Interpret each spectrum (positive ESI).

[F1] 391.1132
m/z 124.039 : 999 [C6H6NO2+] | 149.023 : 634 [C8H5O3+] | 268.081 : 250 [C12H14NO6+] | 106.029 : 222 [C6H4NO+] | 391.114 : 182 [C18H19N2O8+ precursor] | 71.086 : 74 [C5H11+] | 57.070 : 69 [C4H9+] | 167.034 : 65 [C8H7O4+] | 263.080 : 53 | 109.028 : 39
Best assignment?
[M+H]+ of C18H18N2O8; a weak lead is O=C(OC1C(O)C(O)C(OC(=O)c2cccnc2)C(O)C1O)c1cccnc1 or something close to it. tR 0.4 min.
Ranked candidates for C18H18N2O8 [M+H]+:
O=C(OC1C(O)C(O)C(OC(=O)c2cccnc2)C(O)C1O)c1cccnc1, p=0.13
O=C(OCC1OC(OC(=O)c2cccnc2)C(O)C(O)C1O)c1cccnc1 (in silico), p=0.04
other, p=0.83

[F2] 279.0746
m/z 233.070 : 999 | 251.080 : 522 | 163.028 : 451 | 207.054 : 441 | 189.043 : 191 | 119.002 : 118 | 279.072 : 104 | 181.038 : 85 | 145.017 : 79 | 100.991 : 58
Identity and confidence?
Likely metal adduct ion. tR 0.4 min.

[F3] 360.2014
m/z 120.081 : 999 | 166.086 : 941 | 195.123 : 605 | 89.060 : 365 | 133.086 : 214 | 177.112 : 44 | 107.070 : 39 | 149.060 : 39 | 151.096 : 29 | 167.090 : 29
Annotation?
Formula candidates: C17H30NO7+, score 0.68. Assuming C17H30NO7+: main product ions: 195.123 C8H19O5+, 177.112 C8H17O4+, 166.086 C9H12NO2+, 89.060 C4H9O2+. tR 0.5 min.

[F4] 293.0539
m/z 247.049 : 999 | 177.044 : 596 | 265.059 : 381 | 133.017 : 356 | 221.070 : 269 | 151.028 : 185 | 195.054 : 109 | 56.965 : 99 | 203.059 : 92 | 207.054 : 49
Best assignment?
Reads as calcium adduct ion (CaC9H17O8+). tR 0.5 min.

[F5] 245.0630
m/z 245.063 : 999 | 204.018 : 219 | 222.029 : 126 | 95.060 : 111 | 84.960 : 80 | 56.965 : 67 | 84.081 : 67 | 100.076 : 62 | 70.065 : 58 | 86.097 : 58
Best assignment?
By mass alone: 95.060 C5H7N2+, 70.065 C4H8N+. Possible markers: 70.065 (proline immonium). tR 0.4 min.

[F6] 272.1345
m/z 212.103 : 999 [C9H14N3O3+] | 166.098 : 417 [C8H12N3O+] | 248.967 : 325 | 198.087 : 292 [C8H12N3O3+] | 61.040 : 255 | 272.137 : 175 [C10H18N5O4+ precursor] | 75.056 : 172 [C2H7N2O+] | 229.130 : 151 [C9H17N4O3+] | 84.960 : 108 | 152.082 : 103 [C7H10N3O+]
Annotation?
Tentative composition C10H18N5O4+. A better scan would help confirm this. tR 0.4 min.

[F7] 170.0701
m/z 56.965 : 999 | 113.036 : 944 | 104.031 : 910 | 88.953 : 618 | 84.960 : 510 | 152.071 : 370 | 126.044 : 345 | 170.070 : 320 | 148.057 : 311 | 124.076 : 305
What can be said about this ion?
By mass alone: 124.076 C7H10NO+. tR 0.4 min.

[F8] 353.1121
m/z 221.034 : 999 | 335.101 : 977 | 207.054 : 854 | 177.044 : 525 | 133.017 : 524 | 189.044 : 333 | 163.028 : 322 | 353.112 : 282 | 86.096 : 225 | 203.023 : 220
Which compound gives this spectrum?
Neutral losses: H2O to 335.101, C6H10O4 to 207.054. By mass alone: 86.096 C5H12N+. Possible markers: 86.096 (leucine or isoleucine immonium). Formula candidates: C11H21N4O7S+, score 0.36. tR 0.4 min.

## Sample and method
Organism or sample type: Homo sapiens
Mass spectrometer: Q Exactive
Study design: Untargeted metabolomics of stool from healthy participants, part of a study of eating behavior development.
Run details: extract: ethanol-water (9:1); material: stool; method: C18 RP-UHPLC, Q Exactive, positive mode; clinical group: healthy
Data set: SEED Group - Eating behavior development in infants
Tags: Metabolomics
MassIVE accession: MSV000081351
